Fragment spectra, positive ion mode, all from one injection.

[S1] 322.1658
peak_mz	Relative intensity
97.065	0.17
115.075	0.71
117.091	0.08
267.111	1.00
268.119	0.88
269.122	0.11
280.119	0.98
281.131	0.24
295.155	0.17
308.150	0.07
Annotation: Best ion formula, uncertain: C18H20N5O+. (p = 0.59).
Peak formulas, by exact mass: 308.150 = C17H18N5O+ (loss of CH2); 295.155 = C17H19N4O+ (loss of HCN); 280.119 = C15H14N5O+ (loss of C3H6); 268.119 = C14H14N5O+ (loss of C4H6); 267.111 = C14H13N5O+•; 97.065 = C6H9O+

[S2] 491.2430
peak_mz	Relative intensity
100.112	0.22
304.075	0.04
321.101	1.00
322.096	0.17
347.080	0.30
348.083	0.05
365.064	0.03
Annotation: Best ion formula, uncertain: C23H35N6O4S+. (p = 0.71).
Peak formulas, by exact mass: 347.080 = C15H15N4O4S+; 322.096 = C13H16N5O3S+; 321.101 = C14H17N4O3S+; 304.075 = C14H14N3O3S+; 100.112 = C6H14N+

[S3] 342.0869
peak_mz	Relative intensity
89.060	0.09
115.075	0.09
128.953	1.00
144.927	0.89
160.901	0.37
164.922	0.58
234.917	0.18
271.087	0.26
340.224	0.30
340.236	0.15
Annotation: By mass alone: 115.075 C6H11O2+, 89.060 C4H9O2+.

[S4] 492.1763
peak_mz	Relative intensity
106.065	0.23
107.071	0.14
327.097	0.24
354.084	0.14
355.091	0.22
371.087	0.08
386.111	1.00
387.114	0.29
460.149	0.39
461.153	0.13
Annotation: C26H26N3O7+; most likely C26H25N3O7 as [M+H]+. No structure assigned. (p = 0.78).
Peak formulas, by exact mass: 460.149 = C25H22N3O6+ (loss of CH4O); 386.111 = C19H18N2O7+•; 371.087 = C18H15N2O7+; 355.091 = C18H15N2O6+; 354.084 = C18H14N2O6+•; 327.097 = C17H15N2O5+; 107.071 = C4H11O3+; 106.065 = C7H8N+

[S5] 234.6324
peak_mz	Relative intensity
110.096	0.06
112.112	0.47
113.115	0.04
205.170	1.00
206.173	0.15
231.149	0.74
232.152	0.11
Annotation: Not annotated.

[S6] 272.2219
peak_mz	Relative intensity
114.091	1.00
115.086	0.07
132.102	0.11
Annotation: C15H30NO3+; most likely C15H29NO3 as [M+H]+. No structure assigned. (p = 0.84).
Candidates for C15H29NO3 [M+H]+, with the chance of each: 6-(7-methyloctanoylamino)hexanoic acid, CC(C)CCCCCC(=O)NCCCCCC(=O)O: 0.48; 6-(nonanoylamino)hexanoic acid, CCCCCCCCC(=O)NCCCCCC(=O)O: 0.24; not listed: 0.28
Peak formulas, by exact mass: 132.102 = C6H14NO2+; 114.091 = C6H12NO+

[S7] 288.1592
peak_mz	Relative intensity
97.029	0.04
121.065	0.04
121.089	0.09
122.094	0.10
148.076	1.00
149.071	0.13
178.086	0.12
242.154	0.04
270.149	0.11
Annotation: Likely trichostatic acid, CC(C=CC(=O)O)=CC(C)C(=O)c1ccc(N(C)C)cc1 (C17H21NO3, [M+H]+). Likely class: Organooxygen compounds. (p = 0.80).
Candidates for C17H21NO3 [M+H]+, with the chance of each: trichostatic acid, CC(C=CC(=O)O)=CC(C)C(=O)c1ccc(N(C)C)cc1: 0.80; not listed: 0.20
Peak formulas, by exact mass: 270.149 = C17H20NO2+ (loss of H2O); 178.086 = C10H12NO2+; 148.076 = C9H10NO+ (*C(=O)c1ccc(N(C)C)cc1)

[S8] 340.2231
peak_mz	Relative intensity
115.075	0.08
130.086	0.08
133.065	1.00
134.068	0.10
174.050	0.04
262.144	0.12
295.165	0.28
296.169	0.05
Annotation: Precursor loses C2H7N to 295.165. Formula candidates: C17H30N3O4+, score 0.88. Top candidate: [M+H]+ of C17H29N3O4. Under C17H30N3O4+: main product ions: 295.165 C15H23N2O4+, 262.144 C15H20NO3+, 133.065 C9H9O+, 130.086 C6H12NO2+, 115.075 C6H11O2+.

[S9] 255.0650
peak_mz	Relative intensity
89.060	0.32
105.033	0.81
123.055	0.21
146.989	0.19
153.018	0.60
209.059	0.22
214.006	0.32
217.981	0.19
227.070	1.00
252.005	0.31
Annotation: C15H11O4+; most likely C15H10O4 as [M+H]+. No structure assigned. (p = 0.74).
Peak formulas, by exact mass: 227.070 = C14H11O3+ (loss of CO); 209.059 = C14H9O2+ (loss of CH2O2); 153.018 = C7H5O4+; 105.033 = C7H5O+

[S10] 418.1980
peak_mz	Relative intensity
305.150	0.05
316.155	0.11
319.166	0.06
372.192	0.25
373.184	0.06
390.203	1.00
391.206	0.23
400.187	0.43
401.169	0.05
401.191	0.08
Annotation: Precursor loses H2O to 400.187, CO to 390.203, CH2O2 to 372.192.

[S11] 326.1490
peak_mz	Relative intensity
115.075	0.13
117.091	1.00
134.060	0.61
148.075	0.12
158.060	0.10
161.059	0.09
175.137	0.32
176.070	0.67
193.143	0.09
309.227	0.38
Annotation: By mass alone: 117.091 C6H13O2+, 115.075 C6H11O2+.

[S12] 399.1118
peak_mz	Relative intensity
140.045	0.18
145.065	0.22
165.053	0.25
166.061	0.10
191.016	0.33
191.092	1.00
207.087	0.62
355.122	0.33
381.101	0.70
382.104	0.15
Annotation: Precursor loses H2O to 381.101, CO2 to 355.122. Formula candidates: C19H19N4O4S+, score 0.82. Top candidate: [M+H]+ of C19H18N4O4S. Under C19H19N4O4S+: assigned ions: 381.101 C19H17N4O3S+, 355.122 C18H19N4O2S+, 207.087 C9H11N4O2+, 191.092 C9H11N4O+, 191.016 C10H7O2S+, 166.061 C7H8N3O2+, 145.065 C10H9O+, 140.045 C5H6N3O2+.

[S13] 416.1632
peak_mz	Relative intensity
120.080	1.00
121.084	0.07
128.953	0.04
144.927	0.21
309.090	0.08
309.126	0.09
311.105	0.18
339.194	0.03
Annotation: Formula candidates: C21H26N3O4S+, score 0.62. Top candidate: [M+H]+ of C21H25N3O4S. Under C21H26N3O4S+: main product ions: 311.105 C14H19N2O4S+, 309.126 C15H21N2O3S+, 309.090 C14H17N2O4S+, 120.080 C8H10N+.

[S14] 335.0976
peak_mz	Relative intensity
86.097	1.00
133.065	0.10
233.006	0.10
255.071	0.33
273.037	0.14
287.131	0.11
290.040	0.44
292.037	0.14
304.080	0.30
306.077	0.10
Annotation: Tentatively CN(C)CCCN1c2ccccc2S(=O)c2ccc(Cl)cc21 (C17H19ClN2OS, [M+H]+). Likely class: Benzothiazines. (p = 0.67).
Candidates for C17H19ClN2OS [M+H]+, with the chance of each: CN(C)CCCN1c2ccccc2S(=O)c2ccc(Cl)cc21: 0.67; CN(C)CCC[N+]1([O-])c2ccccc2Sc2ccc(Cl)cc21: 0.07; not listed: 0.26
Peak formulas, by exact mass: 304.080 = C16H17ClN2S+•; 290.040 = C15H13ClNOS+ (loss of C2H7N); 287.131 = C17H20ClN2+ (loss of OS); 273.037 = C15H12ClNS+•; 255.071 = C12H16ClN2S+ (loss of C5H4O); 133.065 = C9H9O+; 86.097 = C5H12N+

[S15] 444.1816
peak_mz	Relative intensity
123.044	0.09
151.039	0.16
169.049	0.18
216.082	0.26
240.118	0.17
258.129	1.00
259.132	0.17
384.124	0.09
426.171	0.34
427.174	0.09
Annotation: Precursor loses H2O to 426.171. By mass alone: 169.049 C8H9O4+, 123.044 C7H7O2+. Formula candidates: C22H31NNaO5S+, score 0.10.

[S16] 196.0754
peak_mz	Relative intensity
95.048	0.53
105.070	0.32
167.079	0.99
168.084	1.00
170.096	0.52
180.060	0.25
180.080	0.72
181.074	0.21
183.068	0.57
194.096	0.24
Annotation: C13H10NO+; most likely C13H9NO as [M+H]+. No structure assigned.

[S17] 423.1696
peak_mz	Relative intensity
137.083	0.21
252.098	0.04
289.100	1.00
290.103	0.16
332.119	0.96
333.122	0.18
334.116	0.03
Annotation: Formula candidates: C19H27N4O5S+, score 0.38.

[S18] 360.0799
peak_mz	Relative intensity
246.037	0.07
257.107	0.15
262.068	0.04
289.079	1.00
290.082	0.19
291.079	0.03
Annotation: Best ion formula, uncertain: C20H14N3O2S+. (p = 0.61).
Candidates for C20H13N3O2S [M+H]+, with the chance of each: N#Cc1cnc2ccc(CC3SC(=O)NC3=O)cc2c1-c1ccccc1: 0.18; not listed: 0.82
Peak formulas, by exact mass: 289.079 = C18H13N2S+ (loss of C2HNO2); 262.068 = C17H12NS+ (loss of C3H2N2O2); 257.107 = C18H13N2+

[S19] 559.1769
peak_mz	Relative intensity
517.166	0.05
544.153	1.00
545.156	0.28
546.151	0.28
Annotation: Formula candidates: C23H31N2O14+, score 0.23.

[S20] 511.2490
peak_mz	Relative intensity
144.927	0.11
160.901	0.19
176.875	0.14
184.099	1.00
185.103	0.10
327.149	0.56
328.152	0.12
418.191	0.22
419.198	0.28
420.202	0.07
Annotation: Best ion formula, uncertain: C34H31N4O+. (p = 0.57).
Peak formulas, by exact mass: 419.198 = C28H25N3O+•; 418.191 = C28H24N3O+ (loss of C6H7N); 327.149 = C22H19N2O+; 184.099 = C12H12N2+•

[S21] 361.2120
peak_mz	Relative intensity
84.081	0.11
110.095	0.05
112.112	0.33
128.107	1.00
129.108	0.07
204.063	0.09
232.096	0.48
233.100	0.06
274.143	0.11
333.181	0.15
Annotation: C20H29N2O4+; most likely C20H28N2O4 as [M+H]+. No structure assigned. (p = 0.79).
Peak formulas, by exact mass: 333.181 = C18H25N2O4+ (loss of C2H4); 274.143 = C16H20NO3+ (loss of C4H9NO); 232.096 = C13H14NO3+; 128.107 = C7H14NO+; 112.112 = C7H14N+; 110.095 = C7H12N+; 84.081 = C5H10N+

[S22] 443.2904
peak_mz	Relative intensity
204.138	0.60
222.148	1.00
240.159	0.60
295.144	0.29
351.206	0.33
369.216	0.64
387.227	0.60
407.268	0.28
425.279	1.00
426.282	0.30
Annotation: Best ion formula, uncertain: C26H39N2O4+. (p = 0.83).
Peak formulas, by exact mass: 425.279 = C26H37N2O3+ (loss of H2O); 407.268 = C26H35N2O2+ (loss of 2 H2O); 387.227 = C22H31N2O4+ (loss of C4H8); 369.216 = C22H29N2O3+ (loss of C4H10O); 240.159 = C13H22NO3+; 222.148 = C13H20NO2+; 204.138 = C13H18NO+

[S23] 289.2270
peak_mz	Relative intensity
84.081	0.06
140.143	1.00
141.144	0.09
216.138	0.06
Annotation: Likely Bupivacaine, CCCCN1CCCCC1C(=O)Nc1c(C)cccc1C (C18H28N2O, [M+H]+). Likely class: Carboxylic acids and derivatives. (p = 0.83).
Candidates for C18H28N2O [M+H]+, with the chance of each: Bupivacaine, CCCCN1CCCCC1C(=O)Nc1c(C)cccc1C: 0.83; not listed: 0.17
Peak formulas, by exact mass: 216.138 = C14H18NO+ (loss of C4H11N); 140.143 = C9H18N+ (*C1CCCCN1CCCC); 84.081 = C5H10N+ tetrahydropyridinium (piperidine type)

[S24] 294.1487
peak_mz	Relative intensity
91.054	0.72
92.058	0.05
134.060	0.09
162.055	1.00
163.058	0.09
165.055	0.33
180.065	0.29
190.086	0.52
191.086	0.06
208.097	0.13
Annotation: C19H20NO2+; most likely C19H19NO2 as [M+H]+. No structure assigned. (p = 0.79).
Candidates for C19H19NO2 [M+H]+, with the chance of each: Melosatin B, O=C1Nc2cccc(CCCCCc3ccccc3)c2C1=O: 0.10; O=C(C=CN(O)c1ccccc1)c1ccc2c(c1)CCCC2: 0.03; not listed: 0.87
Peak formulas, by exact mass: 191.086 = C15H11+; 190.086 = C11H12NO2+; 162.055 = C9H8NO2+; 134.060 = C8H8NO+; 91.054 = C7H7+

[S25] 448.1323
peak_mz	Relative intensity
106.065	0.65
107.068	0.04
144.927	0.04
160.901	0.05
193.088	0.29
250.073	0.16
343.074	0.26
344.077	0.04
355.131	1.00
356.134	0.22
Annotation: Formula candidates: C24H22N3O4S+, score 0.69. Top candidate: [M+H]+ of C24H21N3O4S. Under C24H22N3O4S+: main product ions: 343.074 C17H15N2O4S+, 106.065 C7H8N+.

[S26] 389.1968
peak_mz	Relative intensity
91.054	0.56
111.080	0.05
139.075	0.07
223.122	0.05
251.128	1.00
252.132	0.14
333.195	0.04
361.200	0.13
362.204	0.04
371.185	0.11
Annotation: C23H25N4O2+; most likely C23H24N4O2 as [M+H]+. No structure assigned. Likely class: Azoles. (p = 0.87).
Peak formulas, by exact mass: 371.185 = C23H23N4O+ (loss of H2O); 251.128 = C15H15N4+; 223.122 = C15H15N2+; 139.075 = C8H11O2+; 111.080 = C7H11O+; 91.054 = C7H7+

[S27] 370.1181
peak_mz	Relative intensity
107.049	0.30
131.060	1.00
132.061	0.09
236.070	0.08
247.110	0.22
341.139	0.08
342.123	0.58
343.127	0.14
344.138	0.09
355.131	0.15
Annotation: Precursor loses CO to 342.123. Formula candidates: C22H16N3O3+, score 0.61. Under C22H16N3O3+: assigned ions: 342.123 C21H16N3O2+, 236.070 C15H10NO2+, 131.060 C8H7N2+, 107.049 C7H7O+.

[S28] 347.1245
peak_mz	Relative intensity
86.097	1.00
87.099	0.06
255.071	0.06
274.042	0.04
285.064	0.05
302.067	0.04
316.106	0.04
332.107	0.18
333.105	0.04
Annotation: Formula candidates: C18H23N2OS2+, score 0.86. Top candidate: [M+H]+ of C18H22N2OS2. Under C18H23N2OS2+: fragments: 302.067 C16H16NOS2+, 86.097 C5H12N+.

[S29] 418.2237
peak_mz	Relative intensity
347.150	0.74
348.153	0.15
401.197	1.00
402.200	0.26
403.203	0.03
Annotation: Likely COCCOc1ccc2c(c1)ncn2-c1ccc2cccc(N3CCC(N)CC3)c2n1 (C24H27N5O2, [M+H]+). (p = 0.82).
Candidates for C24H27N5O2 [M+H]+, with the chance of each: COCCOc1ccc2c(c1)ncn2-c1ccc2cccc(N3CCC(N)CC3)c2n1: 0.82; not listed: 0.18
Peak formulas, by exact mass: 401.197 = C24H25N4O2+ (loss of NH3); 347.150 = C20H19N4O2+ (loss of C4H9N)

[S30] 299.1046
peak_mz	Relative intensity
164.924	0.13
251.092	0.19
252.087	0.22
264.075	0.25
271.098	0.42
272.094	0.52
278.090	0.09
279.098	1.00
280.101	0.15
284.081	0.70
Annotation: Best ion formula, uncertain: C14H12FN6O+. (p = 0.81).
Peak formulas, by exact mass: 284.081 = C13H9FN6O+•; 279.098 = C14H11N6O+ (loss of HF); 272.094 = C13H11FN5O+ (loss of HCN); 252.087 = C13H10N5O+ (loss of CH2FN); 251.092 = C14H11N4O+ (loss of HFN2)
